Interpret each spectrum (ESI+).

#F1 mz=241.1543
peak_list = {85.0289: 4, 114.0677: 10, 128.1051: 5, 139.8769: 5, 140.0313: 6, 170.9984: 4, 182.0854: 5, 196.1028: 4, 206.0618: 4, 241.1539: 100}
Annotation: Ion formula probably C12H21N2O3+. The call may need more than this one scan. RT 0.4 min.

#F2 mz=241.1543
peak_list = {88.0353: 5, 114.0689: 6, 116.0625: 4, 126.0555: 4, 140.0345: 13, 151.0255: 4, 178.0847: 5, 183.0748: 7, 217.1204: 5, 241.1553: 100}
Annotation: Fragments with one fitting formula: 140.0345 C6H6NO3+. No confident formula. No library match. RT 0.5 min.

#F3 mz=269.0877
peak_list = {110.0699: 11, 132.1019: 12, 136.0626: 39, 137.0457: (100, "C5H5N4O+"), 149.0406: 5, 152.0549: (12, "C4H10NO5+"), 153.0417: (6, "C5H5N4O2+"), 192.0923: 5, 197.0536: 7, 205.0527: 6}
Annotation: Likely formula C10H12N4O5 ([M+H]+, ion C10H13N4O5+). (p = 0.83). RT 0.5 min.
Structure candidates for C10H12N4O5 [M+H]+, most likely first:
  14% 2-(hydroxymethyl)-5-purin-9-yloxyoxolane-3,4-diol, OCC1OC(On2cnc3cncnc32)C(O)C1O
  9% Allopurinol riboside, OCC1OC(n2ncc3c(O)ncnc32)C(O)C1O
  5% Inosine, O=c1nc[nH]c2c1ncn2C1OC(CO)C(O)C1O
  72% none of these

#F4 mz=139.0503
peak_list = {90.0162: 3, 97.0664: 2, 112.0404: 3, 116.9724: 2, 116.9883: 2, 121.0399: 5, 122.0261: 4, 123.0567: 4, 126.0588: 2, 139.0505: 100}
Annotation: Likely formula C6H6N2O2 ([M+H]+, ion C6H7N2O2+). RT 0.5 min.

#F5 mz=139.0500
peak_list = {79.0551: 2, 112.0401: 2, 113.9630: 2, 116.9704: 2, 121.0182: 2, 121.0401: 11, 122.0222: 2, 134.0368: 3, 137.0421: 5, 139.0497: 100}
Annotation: Likely formula C6H6N2O2 ([M+H]+, ion C6H7N2O2+). RT 0.5 min.

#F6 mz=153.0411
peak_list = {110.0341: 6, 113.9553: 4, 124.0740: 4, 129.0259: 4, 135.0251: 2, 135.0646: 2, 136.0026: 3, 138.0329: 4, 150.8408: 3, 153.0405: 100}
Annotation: Likely formula C5H4N4O2 ([M+H]+, ion C5H5N4O2+). RT 0.5 min.

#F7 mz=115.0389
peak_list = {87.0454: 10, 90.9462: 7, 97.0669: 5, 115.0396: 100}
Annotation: The ion is C5H7O3+. This scan alone may not settle the call. RT 0.5 min.

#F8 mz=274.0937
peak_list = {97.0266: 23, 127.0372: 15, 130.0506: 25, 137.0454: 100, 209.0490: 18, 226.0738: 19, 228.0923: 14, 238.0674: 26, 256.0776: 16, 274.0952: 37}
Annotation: No confident formula. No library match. RT 0.5 min.

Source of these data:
Organism or sample type: Mus musculus
Acquired on: Bruker impact HD (Q-TOF)
Material: cecum
Time: embryonic day 17.5
Dataset: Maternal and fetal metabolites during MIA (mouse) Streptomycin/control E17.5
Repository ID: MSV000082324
